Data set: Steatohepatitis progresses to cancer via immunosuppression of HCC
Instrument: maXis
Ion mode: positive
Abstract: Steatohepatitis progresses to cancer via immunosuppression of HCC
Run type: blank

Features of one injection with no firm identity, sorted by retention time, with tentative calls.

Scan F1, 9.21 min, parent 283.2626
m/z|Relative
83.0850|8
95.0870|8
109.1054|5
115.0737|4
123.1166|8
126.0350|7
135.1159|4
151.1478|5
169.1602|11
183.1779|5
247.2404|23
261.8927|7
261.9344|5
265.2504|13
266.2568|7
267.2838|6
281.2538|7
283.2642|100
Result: Ion formula C18H35O2+; adduct and structure open.

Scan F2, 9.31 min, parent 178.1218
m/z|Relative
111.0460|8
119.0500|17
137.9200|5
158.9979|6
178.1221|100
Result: Ion formula probably C11H16NO+.

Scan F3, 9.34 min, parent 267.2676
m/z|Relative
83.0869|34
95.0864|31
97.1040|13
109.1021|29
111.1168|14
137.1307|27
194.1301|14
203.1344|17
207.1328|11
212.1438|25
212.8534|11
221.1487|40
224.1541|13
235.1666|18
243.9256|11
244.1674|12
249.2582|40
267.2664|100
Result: Precursor loses H2O to 249.2582. Small ions: 111.1168 C8H15+, 109.1021 C8H13+, 95.0864 C7H11+, 83.0869 C6H11+.

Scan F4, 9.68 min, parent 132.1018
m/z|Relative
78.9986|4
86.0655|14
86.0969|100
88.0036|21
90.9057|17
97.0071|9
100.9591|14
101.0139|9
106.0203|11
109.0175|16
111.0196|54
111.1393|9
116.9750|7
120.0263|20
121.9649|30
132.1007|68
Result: Ion formula C6H14NO2+; adduct and structure open. A better scan would help confirm this.

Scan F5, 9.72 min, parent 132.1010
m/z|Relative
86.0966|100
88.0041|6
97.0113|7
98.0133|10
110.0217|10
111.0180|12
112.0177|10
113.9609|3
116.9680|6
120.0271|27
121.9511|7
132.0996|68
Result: Precursor loses CH2O2 to 86.0966. Small ions: 86.0966 C5H12N+. Possible markers: 86.0966 (leucine or isoleucine immonium).

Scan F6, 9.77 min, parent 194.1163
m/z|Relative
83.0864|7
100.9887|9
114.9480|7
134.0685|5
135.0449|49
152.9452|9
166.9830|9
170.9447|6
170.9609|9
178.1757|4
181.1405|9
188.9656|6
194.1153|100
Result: Ion formula C11H16NO2+; adduct and structure open. A better scan would help confirm this.

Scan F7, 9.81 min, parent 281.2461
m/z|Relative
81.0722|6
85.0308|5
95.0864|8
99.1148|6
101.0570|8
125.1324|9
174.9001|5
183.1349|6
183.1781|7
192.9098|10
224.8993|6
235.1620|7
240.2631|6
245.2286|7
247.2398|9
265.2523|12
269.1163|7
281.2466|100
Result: Ion formula C18H33O2+; adduct and structure open. A better scan would help confirm this.

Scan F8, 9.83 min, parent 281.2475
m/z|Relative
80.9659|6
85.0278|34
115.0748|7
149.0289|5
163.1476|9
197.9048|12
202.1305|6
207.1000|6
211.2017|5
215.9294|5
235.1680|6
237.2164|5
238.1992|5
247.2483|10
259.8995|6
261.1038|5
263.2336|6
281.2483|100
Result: Ion formula probably C18H33O2+.

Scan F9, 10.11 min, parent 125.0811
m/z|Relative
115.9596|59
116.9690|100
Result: Likely inorganic or metal-containing ion. A better scan would help confirm this. Estimated probability 0.78.

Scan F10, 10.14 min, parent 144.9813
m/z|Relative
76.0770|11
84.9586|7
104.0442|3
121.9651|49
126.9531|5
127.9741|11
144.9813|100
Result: Ion formula probably C2H7ClO3P+. A better scan would help confirm this.

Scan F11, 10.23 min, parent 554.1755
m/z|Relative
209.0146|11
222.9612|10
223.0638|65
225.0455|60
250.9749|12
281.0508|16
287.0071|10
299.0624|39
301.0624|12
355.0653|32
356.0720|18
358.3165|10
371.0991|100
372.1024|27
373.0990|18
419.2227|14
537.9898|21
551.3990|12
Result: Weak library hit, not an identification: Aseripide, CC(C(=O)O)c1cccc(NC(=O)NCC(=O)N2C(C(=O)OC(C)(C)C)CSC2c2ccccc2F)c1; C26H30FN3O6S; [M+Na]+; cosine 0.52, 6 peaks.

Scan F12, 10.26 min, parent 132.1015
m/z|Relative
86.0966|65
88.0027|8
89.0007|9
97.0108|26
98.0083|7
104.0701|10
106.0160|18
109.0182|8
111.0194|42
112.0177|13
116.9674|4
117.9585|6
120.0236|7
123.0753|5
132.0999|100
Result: Precursor loses C2H4 to 104.0701, CH2O2 to 86.0966. Small ions: 104.0701 C4H10NO2+, 86.0966 C5H12N+. Possible markers: 86.0966 (leucine or isoleucine immonium).

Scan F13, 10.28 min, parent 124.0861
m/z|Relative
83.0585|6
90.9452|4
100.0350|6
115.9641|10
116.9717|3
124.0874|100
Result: Ion formula C6H10N3+; adduct and structure open. A better scan would help confirm this.

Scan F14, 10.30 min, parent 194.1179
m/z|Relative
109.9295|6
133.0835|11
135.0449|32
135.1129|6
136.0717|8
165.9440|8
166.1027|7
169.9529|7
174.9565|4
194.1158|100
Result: Ion formula probably C11H16NO2+.

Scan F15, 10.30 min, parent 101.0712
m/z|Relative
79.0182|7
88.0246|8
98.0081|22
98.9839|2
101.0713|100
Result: Ion formula probably C4H9N2O+. A better scan would help confirm this.
